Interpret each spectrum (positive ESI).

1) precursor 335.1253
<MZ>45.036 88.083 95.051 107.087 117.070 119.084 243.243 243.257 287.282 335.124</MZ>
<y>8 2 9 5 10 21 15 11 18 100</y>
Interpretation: Tentative composition C19H20NaO4+. This ion alone may not settle the call. tR 350 s.

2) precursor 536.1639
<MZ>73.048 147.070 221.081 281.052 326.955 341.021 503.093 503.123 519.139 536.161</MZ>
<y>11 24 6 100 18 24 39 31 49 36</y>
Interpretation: Reads as siloxane background ion. A better scan would help confirm this. (p = 0.93). tR 339 s.

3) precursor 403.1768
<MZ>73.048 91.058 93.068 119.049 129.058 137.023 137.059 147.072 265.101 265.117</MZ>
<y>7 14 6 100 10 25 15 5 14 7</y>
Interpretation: C22H27O7+; most likely C22H26O7 as [M+H]+. No structure assigned. Likely class: Benzene and substituted derivatives. A better scan would help confirm this. (p = 0.90). tR 339 s.
Peaks: 119.049 C8H7O+; 137.023 C7H5O3+; 137.059 C8H9O2+
Ranked candidates for C22H26O7 [M+H]+: 5% Cc1ccc(C2OC3COC(c4ccc(CO)cc4)OC3C(C(O)CO)O2)cc1 (in silico); 3% Cc1ccc(C2OCC3OC(c4ccc(CO)cc4)OC(C(O)CO)C3O2)cc1 (in silico); 3% Cc1ccc(C(=O)OCC(O)C(O)C(O)C2COC(c3ccc(C)cc3)O2)cc1 (in silico); 89% none of these

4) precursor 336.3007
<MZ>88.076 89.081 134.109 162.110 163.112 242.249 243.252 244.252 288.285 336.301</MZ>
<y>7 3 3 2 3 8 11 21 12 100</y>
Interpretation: Low-mass fragments fit 88.076 C4H10NO+. No confident formula. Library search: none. tR 353 s.

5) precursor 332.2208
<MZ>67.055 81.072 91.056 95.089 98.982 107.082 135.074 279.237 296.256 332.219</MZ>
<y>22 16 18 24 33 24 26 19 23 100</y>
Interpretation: The ion is C18H31NNaO3+. This ion alone may not settle the call. tR 334 s.

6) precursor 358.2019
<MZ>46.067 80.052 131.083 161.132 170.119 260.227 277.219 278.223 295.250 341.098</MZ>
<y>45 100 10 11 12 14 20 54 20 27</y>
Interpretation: Tentative composition C21H28NO4+. A better scan would help confirm this. Some main peaks are unassigned, so the spectrum may be mixed. tR 331 s.

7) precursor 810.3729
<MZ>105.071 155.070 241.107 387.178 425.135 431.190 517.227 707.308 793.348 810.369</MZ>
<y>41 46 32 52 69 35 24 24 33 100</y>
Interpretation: Tentative composition C36H60NO19+. (p = 0.83). tR 327 s.
Peaks: 105.071 C8H9+; 155.070 C8H11O3+; 241.107 C12H17O5+; 431.190 C20H31O10+; 517.227 C24H37O12+; 707.308 C32H51O17+; 793.348 C36H57O19+ loss of NH3; 810.369 C36H60NO19+ (precursor)

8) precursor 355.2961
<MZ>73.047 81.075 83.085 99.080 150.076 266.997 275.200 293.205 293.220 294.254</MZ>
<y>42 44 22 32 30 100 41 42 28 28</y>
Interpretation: The ion is C20H39N2O3+. This ion alone may not settle the call. Some main peaks are unassigned, so the spectrum may be mixed. tR 341 s.

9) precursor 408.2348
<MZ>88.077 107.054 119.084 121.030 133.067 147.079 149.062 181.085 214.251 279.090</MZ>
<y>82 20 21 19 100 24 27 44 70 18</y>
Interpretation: Tentative composition C22H34NO6+. This ion alone may not settle the call. tR 354 s.

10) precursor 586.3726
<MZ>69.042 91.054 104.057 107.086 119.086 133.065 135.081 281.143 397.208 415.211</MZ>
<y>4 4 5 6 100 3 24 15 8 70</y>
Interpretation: Low-mass fragments fit 119.086 C9H11+, 107.086 C8H11+. No confident formula. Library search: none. tR 363 s.

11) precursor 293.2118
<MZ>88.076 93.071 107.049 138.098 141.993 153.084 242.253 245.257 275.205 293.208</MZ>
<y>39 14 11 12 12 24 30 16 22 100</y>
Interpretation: Low-mass fragments fit 93.071 C7H9+, 88.076 C4H10NO+. No confident formula. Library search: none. tR 354 s.

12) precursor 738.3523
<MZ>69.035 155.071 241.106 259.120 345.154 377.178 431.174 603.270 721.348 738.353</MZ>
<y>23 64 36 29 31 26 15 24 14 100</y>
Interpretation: Low-mass fragments fit 69.035 C4H5O+. Tentative formulas, best first: C33H56NO17+ (score 0.28, explains 100%). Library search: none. tR 335 s.

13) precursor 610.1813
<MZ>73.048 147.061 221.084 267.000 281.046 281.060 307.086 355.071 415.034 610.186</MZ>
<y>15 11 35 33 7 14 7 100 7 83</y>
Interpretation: Reads as siloxane background ion. (p = 0.95). tR 331 s.

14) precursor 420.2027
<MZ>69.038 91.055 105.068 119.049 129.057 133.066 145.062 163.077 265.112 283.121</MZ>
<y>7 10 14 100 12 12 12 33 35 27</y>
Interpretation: Tentative composition C22H30NO7+. This ion alone may not settle the call. (p = 0.90). tR 340 s.
Peaks: 91.055 C7H7+; 119.049 C8H7O+; 133.066 C9H9O+

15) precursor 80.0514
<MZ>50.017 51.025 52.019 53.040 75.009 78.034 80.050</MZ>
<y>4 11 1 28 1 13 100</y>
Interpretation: The ion is C5H6N+. tR 334 s.

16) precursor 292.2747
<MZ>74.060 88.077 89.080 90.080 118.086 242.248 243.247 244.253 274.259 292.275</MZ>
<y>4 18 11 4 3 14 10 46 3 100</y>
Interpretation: Low-mass fragments fit 88.077 C4H10NO+, 74.060 C3H8NO+. No confident formula. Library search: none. tR 356 s.

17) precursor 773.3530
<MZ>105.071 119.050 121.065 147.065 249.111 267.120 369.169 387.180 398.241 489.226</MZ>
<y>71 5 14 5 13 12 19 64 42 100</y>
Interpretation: Tentative composition C44H53O12+. This ion alone may not settle the call. (p = 0.77). tR 327 s.
Peaks: 105.071 C8H9+; 119.050 C8H7O+; 121.065 C8H9O+; 147.065 C6H11O4+; 249.111 C14H17O4+; 369.169 C22H25O5+; 387.180 C22H27O6+; 489.226 C30H33O6+

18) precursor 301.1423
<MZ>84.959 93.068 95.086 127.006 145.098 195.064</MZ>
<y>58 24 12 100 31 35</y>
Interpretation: Tentative composition C16H22NaO4+. A better scan would help confirm this. tR 350 s.

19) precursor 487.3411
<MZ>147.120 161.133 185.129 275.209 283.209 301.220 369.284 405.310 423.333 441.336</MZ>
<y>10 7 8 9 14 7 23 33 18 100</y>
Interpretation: The ion is C30H47O5+. A better scan would help confirm this. (p = 0.94). tR 334 s.
Peaks: 161.133 C12H17+; 441.336 C29H45O3+ loss of CH2O2

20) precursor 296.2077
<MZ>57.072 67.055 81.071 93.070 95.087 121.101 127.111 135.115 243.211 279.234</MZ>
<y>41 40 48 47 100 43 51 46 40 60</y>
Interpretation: Low-mass fragments fit 121.101 C9H13+, 95.087 C7H11+, 81.071 C6H9+, 67.055 C5H7+. No confident formula. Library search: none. tR 334 s.

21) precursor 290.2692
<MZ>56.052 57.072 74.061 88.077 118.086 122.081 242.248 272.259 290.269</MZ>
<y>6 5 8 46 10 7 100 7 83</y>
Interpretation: Tentative composition C16H36NO3+. (p = 0.50). tR 354 s.
Peaks: 74.061 C3H8NO+; 88.077 C4H10NO+; 118.086 C5H12NO2+; 122.081 C4H12NO3+; 242.248 C15H32NO+ loss of CH4O2; 272.259 C16H34NO2+ loss of H2O; 290.269 C16H36NO3+ (precursor)
Ranked candidates for C16H36NO3 [M]+: 43% dodecyl-hydroxy-bis(2-hydroxyethyl)azanium, CCCCCCCCCCCC[N+](O)(CCO)CCO; 57% none of these

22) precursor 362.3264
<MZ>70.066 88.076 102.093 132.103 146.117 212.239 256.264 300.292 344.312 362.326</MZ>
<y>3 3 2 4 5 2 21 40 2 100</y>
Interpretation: Tentatively CCCCCCCCCCCCN(CCOCCO)CCOCCO or a related isomer (C20H43NO4, [M+H]+). Likely class: Organonitrogen compounds. (p = 0.56). tR 343 s.
Peaks: 70.066 C4H8N+; 88.076 C4H10NO+; 102.093 C5H12NO+; 132.103 C6H14NO2+; 146.117 C7H16NO2+; 212.239 C14H30N+; 256.264 C16H34NO+; 300.292 C18H38NO2+ loss of C2H6O2; 362.326 C20H44NO4+ (precursor)
Ranked candidates for C20H43NO4 [M+H]+: 56% CCCCCCCCCCCCN(CCOCCO)CCOCCO; 44% none of these

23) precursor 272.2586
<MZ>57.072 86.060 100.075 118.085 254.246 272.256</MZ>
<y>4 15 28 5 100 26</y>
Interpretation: The ion is C16H34NO2+. Possibly formed in the source. tR 349 s.

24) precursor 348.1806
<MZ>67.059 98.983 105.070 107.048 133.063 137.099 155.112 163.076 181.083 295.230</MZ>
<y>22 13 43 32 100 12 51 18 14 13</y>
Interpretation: The ion is C19H26NO5+. A better scan would help confirm this. Some main peaks are unassigned, so the spectrum may be mixed. tR 339 s.

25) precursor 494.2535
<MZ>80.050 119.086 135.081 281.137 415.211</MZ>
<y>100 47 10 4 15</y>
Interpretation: Low-mass fragments fit 119.086 C9H11+, 80.050 C5H6N+. Tentative formulas, best first: C29H36NO6+ (score 0.39, explains 100%). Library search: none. tR 360 s.

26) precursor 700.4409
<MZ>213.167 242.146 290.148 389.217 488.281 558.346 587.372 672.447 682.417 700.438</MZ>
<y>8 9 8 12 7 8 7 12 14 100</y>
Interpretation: Mass differences fit CO to 672.447. No confident formula. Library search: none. tR 350 s.

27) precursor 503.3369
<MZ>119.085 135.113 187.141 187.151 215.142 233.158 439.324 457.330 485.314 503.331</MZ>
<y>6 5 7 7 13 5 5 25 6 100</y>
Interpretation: Mass differences fit CH2O2 to 457.330, CH2O2 + H2O to 439.324. No confident formula. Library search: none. tR 340 s.

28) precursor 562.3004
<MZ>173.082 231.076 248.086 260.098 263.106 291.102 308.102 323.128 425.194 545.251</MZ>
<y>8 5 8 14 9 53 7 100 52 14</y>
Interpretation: Tentative composition C30H44NO9+. Some main peaks are unassigned, so the spectrum may be mixed. tR 341 s.

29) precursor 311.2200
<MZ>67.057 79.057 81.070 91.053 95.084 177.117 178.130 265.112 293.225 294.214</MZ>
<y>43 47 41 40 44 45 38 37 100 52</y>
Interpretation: Tentative composition C18H31O4+. A better scan would help confirm this. Some main peaks are unassigned, so the spectrum may be mixed. tR 338 s.

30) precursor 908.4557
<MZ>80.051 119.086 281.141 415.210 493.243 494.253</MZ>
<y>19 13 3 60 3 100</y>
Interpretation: Low-mass fragments fit 119.086 C9H11+, 80.051 C5H6N+. No confident formula. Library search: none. tR 362 s.

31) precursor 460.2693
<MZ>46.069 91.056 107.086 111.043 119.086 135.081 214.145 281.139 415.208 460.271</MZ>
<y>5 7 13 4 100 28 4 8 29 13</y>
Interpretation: Low-mass fragments fit 119.086 C9H11+, 107.086 C8H11+. No confident formula. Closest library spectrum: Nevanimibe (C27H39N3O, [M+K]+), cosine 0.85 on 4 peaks; too weak to name it. tR 359 s.

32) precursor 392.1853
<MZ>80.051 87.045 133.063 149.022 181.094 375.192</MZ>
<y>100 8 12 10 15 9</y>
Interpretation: Low-mass fragments fit 87.045 C4H7O2+, 80.051 C5H6N+. No confident formula. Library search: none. tR 342 s.

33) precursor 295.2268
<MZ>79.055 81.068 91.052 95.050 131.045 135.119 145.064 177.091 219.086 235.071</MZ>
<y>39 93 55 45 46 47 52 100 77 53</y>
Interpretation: The ion is C18H31O3+. Some main peaks are unassigned, so the spectrum may be mixed. tR 344 s.

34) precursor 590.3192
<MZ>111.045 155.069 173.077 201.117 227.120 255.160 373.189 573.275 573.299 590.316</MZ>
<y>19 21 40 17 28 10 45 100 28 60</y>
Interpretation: The ion is C28H48NO12+. A better scan would help confirm this. tR 336 s.

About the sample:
Source given for the study: unidentified soil organisms
MS platform: TripleTOF 5600
Sample: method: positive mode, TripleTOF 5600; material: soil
Title: Nitrogen deposition soil samples
Accession: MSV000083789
